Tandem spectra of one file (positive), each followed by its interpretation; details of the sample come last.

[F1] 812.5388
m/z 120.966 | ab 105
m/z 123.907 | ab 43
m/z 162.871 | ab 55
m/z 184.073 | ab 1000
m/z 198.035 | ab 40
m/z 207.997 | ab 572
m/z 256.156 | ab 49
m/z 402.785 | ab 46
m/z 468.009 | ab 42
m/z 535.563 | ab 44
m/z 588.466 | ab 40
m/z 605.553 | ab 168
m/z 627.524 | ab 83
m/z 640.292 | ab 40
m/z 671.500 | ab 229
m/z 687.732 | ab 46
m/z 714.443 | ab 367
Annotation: Best ion formula, uncertain: C44H79NO10P+. A better scan would help confirm this. Estimated probability 0.69. RT = 2654 s.
Fragment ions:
  184.073: C5H15NO4P+
  605.553: C42H71NO+•
  671.500: C38H72O7P+ loss of C6H7NO3
  714.443: C38H67O10P+•

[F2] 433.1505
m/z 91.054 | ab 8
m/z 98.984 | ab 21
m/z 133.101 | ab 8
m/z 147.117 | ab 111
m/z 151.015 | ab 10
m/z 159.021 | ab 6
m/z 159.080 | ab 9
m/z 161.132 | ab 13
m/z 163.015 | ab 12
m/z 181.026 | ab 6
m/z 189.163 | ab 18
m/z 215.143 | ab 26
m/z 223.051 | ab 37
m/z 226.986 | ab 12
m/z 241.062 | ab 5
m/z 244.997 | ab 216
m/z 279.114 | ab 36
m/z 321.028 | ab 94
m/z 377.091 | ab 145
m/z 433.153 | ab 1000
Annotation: Fragments with one fitting formula: 161.132 C12H17+, 147.117 C11H15+. RT = 2139 s

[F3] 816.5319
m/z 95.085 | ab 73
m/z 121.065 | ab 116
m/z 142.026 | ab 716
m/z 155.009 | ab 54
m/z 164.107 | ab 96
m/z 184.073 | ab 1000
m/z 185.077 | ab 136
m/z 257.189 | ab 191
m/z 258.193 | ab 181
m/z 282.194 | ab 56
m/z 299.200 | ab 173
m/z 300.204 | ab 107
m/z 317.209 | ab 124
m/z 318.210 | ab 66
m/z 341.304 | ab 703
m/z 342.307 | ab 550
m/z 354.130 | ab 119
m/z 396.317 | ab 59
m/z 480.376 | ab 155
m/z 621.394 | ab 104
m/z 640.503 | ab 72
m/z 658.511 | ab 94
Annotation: Fragments with one fitting formula: 164.107 C10H14NO+, 121.065 C8H9O+, 95.085 C7H11+. RT = 2160 s

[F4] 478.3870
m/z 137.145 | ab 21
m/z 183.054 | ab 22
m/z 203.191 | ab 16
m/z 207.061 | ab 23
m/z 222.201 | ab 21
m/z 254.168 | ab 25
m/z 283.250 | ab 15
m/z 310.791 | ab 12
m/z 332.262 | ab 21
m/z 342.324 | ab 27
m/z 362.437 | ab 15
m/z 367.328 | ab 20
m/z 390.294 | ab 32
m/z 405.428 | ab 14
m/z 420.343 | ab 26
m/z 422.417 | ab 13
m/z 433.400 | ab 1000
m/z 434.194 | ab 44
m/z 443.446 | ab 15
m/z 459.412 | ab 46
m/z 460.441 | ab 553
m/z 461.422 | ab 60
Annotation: Best ion formula, uncertain: C29H52NO4+. A better scan would help confirm this. Much of the strong signal is not assigned to this ion. RT = 2613 s

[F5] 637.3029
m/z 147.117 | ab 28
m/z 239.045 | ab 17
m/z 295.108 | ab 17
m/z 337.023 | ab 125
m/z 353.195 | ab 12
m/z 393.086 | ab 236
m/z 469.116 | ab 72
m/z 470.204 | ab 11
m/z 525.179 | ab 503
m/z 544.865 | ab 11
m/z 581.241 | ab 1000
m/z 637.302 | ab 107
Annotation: Formula candidates: C28H46N4NaO11+ (97% of fragment height). Losses from the precursor: C4H8 to 581.241. RT = 2438 s

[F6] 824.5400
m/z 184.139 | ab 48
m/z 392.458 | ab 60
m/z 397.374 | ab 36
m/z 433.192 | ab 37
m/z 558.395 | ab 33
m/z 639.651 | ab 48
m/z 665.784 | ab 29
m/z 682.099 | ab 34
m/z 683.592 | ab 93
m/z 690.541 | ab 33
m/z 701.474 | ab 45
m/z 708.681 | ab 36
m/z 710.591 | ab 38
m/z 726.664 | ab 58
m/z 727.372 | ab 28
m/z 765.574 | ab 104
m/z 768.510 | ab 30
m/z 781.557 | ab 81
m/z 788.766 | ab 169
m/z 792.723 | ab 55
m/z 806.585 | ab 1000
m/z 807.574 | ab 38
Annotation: Composition C45H79NO10P+; not identified further. A better scan would help confirm this. Much of the strong signal is not assigned to this ion. RT = 1945 s

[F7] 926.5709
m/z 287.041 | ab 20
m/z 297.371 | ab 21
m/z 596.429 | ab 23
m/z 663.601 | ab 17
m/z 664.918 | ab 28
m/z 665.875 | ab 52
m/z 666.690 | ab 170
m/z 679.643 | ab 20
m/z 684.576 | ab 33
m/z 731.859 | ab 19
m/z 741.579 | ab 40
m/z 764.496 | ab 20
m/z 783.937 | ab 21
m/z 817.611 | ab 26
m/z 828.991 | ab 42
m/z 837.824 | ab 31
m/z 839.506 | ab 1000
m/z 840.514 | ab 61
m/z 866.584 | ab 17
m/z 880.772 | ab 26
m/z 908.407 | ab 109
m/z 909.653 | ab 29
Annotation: A weak lead: PI 40:7, C49H81O13P, [M+NH4]+. Estimated probability 0.58. RT = 2607 s.
Fragment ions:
  839.506: C45H76O12P+ loss of C4H9NO
  840.514: C48H75NO9P+ loss of CH10O4

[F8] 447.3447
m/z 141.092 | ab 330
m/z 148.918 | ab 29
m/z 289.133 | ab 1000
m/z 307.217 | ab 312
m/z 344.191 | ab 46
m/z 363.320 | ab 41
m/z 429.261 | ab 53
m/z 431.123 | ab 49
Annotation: Best ion formula, uncertain: C28H47O4+. Much of the strong signal is not assigned to this ion. RT = 3082 s

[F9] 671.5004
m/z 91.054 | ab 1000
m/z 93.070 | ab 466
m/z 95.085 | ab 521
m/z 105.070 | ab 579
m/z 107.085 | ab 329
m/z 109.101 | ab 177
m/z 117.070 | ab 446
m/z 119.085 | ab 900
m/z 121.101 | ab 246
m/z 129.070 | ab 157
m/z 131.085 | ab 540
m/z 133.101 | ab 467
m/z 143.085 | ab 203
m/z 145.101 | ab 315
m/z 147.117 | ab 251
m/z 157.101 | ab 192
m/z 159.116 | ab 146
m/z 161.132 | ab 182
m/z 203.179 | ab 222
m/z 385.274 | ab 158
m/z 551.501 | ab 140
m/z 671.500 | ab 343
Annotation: Best ion formula, uncertain: C45H67O4+. RT = 2257 s.
Fragment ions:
  91.054: C7H7+
  93.070: C7H9+
  95.085: C7H11+
  105.070: C8H9+
  107.085: C8H11+
  109.101: C8H13+
  117.070: C9H9+
  119.085: C9H11+
  121.101: C9H13+
  129.070: C10H9+
  131.085: C10H11+
  133.101: C10H13+
  143.085: C11H11+
  145.101: C11H13+
  147.117: C11H15+
  157.101: C12H13+
  159.116: C12H15+
  161.132: C12H17+
  203.179: C15H23+
  385.274: C25H37O3+
  671.500: C45H67O4+ (precursor)

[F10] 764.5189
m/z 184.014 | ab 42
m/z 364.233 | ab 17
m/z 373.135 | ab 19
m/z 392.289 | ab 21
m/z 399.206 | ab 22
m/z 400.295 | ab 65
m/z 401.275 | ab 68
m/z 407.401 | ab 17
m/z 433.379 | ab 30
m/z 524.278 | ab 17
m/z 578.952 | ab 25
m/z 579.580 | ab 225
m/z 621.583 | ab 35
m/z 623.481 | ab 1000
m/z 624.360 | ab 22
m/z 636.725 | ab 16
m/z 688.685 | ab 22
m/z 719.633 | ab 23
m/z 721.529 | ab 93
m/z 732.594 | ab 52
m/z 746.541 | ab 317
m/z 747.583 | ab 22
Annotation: Best ion formula, uncertain: C43H75NO8P+. Estimated probability 0.58. RT = 2349 s

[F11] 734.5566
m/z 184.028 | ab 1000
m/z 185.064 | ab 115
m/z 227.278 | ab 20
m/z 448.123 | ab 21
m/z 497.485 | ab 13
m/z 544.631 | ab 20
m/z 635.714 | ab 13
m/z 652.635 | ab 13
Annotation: Formula candidates: C40H82NO6P2+ (69% of fragment height). RT = 3141 s

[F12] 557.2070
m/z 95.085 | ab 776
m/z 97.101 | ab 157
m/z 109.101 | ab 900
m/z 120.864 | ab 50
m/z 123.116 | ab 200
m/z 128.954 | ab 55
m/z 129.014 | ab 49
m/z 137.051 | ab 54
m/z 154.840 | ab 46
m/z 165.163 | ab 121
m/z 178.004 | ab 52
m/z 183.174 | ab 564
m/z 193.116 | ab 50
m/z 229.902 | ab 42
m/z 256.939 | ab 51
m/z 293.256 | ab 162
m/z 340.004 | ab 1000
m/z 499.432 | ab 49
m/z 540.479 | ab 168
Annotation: Fragments with one fitting formula: 165.163 C12H21+, 123.116 C9H15+, 109.101 C8H13+, 97.101 C7H13+, 95.085 C7H11+. RT = 1849 s

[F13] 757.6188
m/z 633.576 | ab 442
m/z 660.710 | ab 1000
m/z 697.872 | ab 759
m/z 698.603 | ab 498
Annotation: Best ion formula, uncertain: C43H86N2O6P+. RT = 3299 s

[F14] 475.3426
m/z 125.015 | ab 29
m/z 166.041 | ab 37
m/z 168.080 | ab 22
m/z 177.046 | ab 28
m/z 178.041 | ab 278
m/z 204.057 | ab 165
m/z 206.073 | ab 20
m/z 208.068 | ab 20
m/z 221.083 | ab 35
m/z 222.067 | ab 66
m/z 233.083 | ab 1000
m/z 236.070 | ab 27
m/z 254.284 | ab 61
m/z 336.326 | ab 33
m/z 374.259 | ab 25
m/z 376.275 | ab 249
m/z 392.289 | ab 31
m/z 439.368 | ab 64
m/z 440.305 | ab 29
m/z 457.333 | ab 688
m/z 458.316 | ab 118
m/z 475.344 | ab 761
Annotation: Formula candidates: C29H48ClN2O+ (94% of fragment height). Losses from the precursor: NH3 to 458.316, H2O to 457.333. RT = 2650 s

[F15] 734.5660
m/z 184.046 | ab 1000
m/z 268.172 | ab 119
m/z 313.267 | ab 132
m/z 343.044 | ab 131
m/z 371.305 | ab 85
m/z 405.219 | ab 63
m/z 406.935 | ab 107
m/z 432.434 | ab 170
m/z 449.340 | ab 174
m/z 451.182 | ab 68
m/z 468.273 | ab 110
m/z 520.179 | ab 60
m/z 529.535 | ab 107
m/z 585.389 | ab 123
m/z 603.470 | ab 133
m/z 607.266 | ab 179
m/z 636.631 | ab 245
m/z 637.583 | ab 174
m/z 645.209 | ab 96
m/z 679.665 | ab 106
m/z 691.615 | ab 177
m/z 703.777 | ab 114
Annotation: Composition C40H81NO8P+; not identified further. RT = 2756 s

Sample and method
Source: Mus musculus
MS platform: LTQ Orbitrap Velos
Preparation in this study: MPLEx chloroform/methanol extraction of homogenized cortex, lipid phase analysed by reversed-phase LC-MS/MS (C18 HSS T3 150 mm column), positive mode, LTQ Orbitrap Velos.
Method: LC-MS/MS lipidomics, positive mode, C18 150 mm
Strain: C57BL/6J
Treatment: mock (PBS)
Material: brain cortex
Time: 6 days
Extract: MPLEx chloroform/methanol, lipid phase
Data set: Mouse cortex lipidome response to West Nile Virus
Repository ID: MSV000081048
